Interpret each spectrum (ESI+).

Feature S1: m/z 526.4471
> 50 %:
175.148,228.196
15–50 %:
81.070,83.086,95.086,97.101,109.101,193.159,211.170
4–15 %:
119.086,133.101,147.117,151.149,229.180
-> Composition C31H60NO5+; not identified further. Class: Carboxylic acids and derivatives. This scan alone may not settle the call. Retention time: 705 s.
Assigned peaks: 229.180 C13H25O3+; 228.196 C13H26NO2+; 211.170 C13H23O2+; 193.159 C13H21O+; 175.148 C13H19+; 151.149 C11H19+; 147.117 C11H15+; 133.101 C10H13+; 119.086 C9H11+; 109.101 C8H13+; 97.101 C7H13+; 95.086 C7H11+; 83.086 C6H11+; 81.070 C6H9+

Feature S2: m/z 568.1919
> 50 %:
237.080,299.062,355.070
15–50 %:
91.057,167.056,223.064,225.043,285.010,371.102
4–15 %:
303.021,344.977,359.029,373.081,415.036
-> Likely siloxane background ion. Retention time: 707 s.

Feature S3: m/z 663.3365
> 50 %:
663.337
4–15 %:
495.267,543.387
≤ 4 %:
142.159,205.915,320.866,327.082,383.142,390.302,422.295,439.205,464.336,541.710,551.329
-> Ion formula probably C31H47N6O10+. The call may need more than this one scan. Retention time: 709 s.

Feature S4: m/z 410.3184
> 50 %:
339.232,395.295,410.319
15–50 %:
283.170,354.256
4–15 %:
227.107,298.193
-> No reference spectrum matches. Tentative formulas, best first: C24H45NO2P+ 0.09. Precursor loses C4H8 to 354.256. Retention time: 714 s.

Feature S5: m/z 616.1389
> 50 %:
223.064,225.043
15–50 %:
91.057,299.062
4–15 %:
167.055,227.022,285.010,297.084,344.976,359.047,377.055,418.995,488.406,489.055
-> Likely siloxane background ion. Retention time: 717 s.

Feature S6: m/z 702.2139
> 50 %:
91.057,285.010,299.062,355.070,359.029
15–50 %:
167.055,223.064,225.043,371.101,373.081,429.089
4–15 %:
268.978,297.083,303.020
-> Likely siloxane background ion. Retention time: 719 s.

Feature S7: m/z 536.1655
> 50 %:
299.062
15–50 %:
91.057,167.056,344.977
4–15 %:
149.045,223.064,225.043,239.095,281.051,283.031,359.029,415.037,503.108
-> Likely siloxane background ion. Retention time: 722 s.

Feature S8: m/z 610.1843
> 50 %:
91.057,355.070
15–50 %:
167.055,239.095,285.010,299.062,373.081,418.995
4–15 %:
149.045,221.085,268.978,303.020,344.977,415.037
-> Likely siloxane background ion. Retention time: 724 s.

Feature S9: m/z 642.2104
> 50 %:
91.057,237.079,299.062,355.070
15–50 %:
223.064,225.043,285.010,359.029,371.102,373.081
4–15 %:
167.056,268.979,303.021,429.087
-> Likely siloxane background ion. Retention time: 741 s.

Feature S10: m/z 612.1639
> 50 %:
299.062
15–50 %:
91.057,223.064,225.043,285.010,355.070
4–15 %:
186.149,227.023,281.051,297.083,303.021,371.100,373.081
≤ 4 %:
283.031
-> Likely siloxane background ion. Retention time: 743 s.

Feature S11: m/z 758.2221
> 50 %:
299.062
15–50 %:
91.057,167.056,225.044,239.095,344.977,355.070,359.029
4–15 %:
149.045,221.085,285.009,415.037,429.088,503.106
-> Likely siloxane background ion. Retention time: 744 s.

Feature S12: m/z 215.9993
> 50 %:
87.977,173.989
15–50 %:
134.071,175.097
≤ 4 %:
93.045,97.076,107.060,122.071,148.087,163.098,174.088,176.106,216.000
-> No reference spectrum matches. Formula: undetermined. Precursor loses C2H2O to 173.989. Retention time: 751 s.

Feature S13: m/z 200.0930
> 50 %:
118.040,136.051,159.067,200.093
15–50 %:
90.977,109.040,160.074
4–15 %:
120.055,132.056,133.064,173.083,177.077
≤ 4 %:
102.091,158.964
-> Composition C10H10N5+; not identified further. Retention time: 755 s.
Assigned peaks: 200.093 C10H10N5+ precursor; 173.083 C9H9N4+ (HCN lost); 160.074 C8H8N4+•; 159.067 C8H7N4+ (C2H3N lost); 132.056 C7H6N3+ (C3H4N2 lost); 120.055 C6H6N3+ (C4H4N2 lost); 118.040 C6H4N3+ (C4H6N2 lost)

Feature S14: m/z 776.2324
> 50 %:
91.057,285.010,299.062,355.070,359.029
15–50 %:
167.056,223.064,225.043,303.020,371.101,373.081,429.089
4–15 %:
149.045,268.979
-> Likely siloxane background ion. Retention time: 757 s.

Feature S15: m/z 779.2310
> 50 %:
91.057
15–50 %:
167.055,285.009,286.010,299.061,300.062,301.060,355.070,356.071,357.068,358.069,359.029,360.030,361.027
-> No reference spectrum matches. Formula: undetermined. Retention time: 758 s.

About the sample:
Source given for the study: environmental samples
Mass spectrometer: Q Exactive
Preparation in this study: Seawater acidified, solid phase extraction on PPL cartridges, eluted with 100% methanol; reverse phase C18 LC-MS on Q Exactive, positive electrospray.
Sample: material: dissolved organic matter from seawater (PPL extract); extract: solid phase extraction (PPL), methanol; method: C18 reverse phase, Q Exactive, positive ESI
Data set: Lab ETNP 2017 and 2018
